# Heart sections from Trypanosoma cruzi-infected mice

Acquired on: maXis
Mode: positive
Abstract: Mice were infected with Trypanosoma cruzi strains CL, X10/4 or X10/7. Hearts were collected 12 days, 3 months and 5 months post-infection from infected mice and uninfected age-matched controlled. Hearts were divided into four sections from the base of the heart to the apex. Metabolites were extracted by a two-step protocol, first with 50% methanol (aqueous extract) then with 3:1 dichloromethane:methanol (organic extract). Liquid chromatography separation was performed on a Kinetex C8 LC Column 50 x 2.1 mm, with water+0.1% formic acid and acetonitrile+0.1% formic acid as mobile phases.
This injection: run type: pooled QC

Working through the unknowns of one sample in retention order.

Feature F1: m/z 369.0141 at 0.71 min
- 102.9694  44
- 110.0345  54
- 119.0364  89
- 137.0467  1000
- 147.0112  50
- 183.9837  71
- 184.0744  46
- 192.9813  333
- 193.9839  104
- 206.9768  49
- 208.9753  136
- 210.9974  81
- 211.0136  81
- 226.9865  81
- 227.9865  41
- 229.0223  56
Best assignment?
Precursor loses C6H8O6 to 192.9813. Ranked ion formulas (unconfirmed): C12H9N4O8S+ 0.11. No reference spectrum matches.

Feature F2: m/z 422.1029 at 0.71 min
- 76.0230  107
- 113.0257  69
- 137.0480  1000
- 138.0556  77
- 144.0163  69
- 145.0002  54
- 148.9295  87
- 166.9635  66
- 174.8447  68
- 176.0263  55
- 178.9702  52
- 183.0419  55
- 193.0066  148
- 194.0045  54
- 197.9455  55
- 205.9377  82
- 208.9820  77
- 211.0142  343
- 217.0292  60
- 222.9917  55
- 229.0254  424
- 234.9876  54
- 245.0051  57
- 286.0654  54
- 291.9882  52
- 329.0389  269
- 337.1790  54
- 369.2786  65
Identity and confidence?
Ranked ion formulas (unconfirmed): C18H20N3O7S+ 0.22. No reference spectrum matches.

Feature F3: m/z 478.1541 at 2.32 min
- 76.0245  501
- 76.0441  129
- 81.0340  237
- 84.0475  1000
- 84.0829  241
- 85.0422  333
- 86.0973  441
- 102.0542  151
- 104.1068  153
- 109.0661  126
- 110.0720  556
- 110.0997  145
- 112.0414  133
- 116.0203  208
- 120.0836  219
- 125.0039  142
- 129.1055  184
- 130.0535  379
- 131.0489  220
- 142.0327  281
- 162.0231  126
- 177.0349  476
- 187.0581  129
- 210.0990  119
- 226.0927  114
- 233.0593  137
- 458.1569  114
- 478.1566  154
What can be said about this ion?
Fragments with one fitting formula: 109.0661 C7H9O+, 104.1068 C5H14NO+, 102.0542 C4H8NO2+, 86.0973 C5H12N+. No confident formula. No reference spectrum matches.

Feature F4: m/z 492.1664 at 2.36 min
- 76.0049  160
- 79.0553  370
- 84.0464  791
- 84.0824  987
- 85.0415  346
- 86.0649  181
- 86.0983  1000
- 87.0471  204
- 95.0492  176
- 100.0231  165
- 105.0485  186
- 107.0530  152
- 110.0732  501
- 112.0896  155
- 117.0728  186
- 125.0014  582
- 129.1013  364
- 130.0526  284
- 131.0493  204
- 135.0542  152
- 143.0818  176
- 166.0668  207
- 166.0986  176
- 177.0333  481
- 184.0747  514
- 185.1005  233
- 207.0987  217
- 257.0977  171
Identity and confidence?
Fragments with one fitting formula: 84.0824 C5H10N+, 79.0553 C6H7+. No confident formula. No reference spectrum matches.

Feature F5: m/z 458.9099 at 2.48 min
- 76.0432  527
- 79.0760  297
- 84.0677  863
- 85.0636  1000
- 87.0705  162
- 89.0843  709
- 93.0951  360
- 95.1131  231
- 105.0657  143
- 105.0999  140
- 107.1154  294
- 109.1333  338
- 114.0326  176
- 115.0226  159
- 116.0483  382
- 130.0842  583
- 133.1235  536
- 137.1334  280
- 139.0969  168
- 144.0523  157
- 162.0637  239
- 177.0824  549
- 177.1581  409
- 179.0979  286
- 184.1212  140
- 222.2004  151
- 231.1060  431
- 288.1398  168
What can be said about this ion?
Fragments with one fitting formula: 137.1334 C10H17+, 133.1235 C7H17O2+. No confident formula. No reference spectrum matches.

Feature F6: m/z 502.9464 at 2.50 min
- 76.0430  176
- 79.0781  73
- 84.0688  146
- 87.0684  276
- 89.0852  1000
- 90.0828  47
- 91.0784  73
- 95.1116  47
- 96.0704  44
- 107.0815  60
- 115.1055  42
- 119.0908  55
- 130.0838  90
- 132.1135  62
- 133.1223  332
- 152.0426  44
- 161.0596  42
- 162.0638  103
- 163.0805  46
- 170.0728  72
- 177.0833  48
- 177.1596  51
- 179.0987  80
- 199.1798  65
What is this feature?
Fragments with one fitting formula: 133.1223 C7H17O2+, 132.1135 C5H14N3O+. No confident formula. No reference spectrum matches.

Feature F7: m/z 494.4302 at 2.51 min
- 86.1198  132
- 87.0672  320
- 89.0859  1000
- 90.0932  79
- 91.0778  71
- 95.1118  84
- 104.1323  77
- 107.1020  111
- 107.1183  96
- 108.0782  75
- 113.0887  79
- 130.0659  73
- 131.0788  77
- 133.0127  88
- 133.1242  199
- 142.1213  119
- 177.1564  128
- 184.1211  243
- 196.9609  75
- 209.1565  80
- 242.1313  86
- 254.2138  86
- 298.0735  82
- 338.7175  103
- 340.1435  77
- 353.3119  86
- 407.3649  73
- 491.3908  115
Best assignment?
Fragments with one fitting formula: 130.0659 C9H8N+. No confident formula. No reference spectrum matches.

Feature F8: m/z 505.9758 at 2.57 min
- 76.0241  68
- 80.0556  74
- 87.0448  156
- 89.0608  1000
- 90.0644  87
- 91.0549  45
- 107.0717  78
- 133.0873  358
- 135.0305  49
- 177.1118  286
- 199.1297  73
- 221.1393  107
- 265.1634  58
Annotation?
Fragments with one fitting formula: 89.0608 C4H9O2+, 87.0448 C4H7O2+. No confident formula. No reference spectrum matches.

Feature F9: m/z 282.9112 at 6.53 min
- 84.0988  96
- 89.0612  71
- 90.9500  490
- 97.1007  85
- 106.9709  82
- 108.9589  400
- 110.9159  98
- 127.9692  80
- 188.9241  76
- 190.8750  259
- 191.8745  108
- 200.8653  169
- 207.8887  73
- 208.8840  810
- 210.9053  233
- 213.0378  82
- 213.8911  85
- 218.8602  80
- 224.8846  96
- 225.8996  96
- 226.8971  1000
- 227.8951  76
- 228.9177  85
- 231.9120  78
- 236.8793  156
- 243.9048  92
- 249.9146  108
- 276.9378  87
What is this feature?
No confident formula. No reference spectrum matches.
